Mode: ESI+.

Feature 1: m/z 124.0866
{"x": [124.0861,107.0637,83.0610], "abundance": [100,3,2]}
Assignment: Composition C6H10N3+; not identified further. This scan alone may not settle the call. RT = 8.4 min

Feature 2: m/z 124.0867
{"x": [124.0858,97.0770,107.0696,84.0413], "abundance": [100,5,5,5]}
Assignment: Ion C6H10N3+, likely [M+H]+ of C6H9N3; structure open. RT = 9.3 min

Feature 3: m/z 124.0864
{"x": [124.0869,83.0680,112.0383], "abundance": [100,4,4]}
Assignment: Composition C6H10N3+; not identified further. This scan alone may not settle the call. RT = 8.7 min

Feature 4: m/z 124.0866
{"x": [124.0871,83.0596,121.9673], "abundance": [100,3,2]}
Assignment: Composition C6H10N3+; not identified further. This scan alone may not settle the call. Confidence 0.97. RT = 9.3 min.
Peak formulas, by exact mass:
- 83.0596 C4H7N2+ (C2H3N lost)
- 124.0871 C6H10N3+ precursor

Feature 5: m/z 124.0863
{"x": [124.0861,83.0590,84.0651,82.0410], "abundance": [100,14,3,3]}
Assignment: Composition C6H10N3+; not identified further. This scan alone may not settle the call. RT = 8.8 min

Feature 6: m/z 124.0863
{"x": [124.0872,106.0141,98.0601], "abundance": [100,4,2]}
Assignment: Composition C6H10N3+; not identified further. This scan alone may not settle the call. RT = 8.2 min

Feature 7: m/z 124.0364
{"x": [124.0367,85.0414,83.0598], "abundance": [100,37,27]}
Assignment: Tentative composition C4H7NNaO2+. This scan alone may not settle the call. RT = 8.0 min

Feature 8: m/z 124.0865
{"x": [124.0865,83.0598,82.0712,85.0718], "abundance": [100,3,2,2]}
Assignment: Tentative composition C6H10N3+. RT = 9.3 min

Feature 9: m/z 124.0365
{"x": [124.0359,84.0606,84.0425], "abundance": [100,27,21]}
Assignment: Tentative composition C4H7NNaO2+. This scan alone may not settle the call. RT = 8.0 min

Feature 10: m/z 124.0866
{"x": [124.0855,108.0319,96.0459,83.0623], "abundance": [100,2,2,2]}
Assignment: Composition C6H10N3+; not identified further. This scan alone may not settle the call. RT = 8.5 min

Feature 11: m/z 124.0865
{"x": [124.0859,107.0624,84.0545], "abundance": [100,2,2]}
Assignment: Composition C6H10N3+; not identified further. This scan alone may not settle the call. RT = 8.6 min

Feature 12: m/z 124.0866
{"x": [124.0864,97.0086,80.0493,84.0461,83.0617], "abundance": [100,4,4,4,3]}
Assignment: Tentative composition C6H10N3+. RT = 8.6 min

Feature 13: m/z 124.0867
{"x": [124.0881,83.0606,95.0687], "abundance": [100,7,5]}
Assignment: Composition C6H10N3+; not identified further. This scan alone may not settle the call. Confidence 0.96. RT = 8.9 min.
Peak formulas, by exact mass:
- 83.0606 C4H7N2+ (C2H3N lost)
- 124.0881 C6H10N3+ precursor

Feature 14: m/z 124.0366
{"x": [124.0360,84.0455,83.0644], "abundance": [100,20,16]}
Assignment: Tentative composition C4H7NNaO2+. This scan alone may not settle the call. RT = 7.9 min

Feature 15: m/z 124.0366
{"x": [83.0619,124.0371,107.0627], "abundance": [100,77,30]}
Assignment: Tentative composition C4H7NNaO2+. This scan alone may not settle the call. RT = 8.0 min
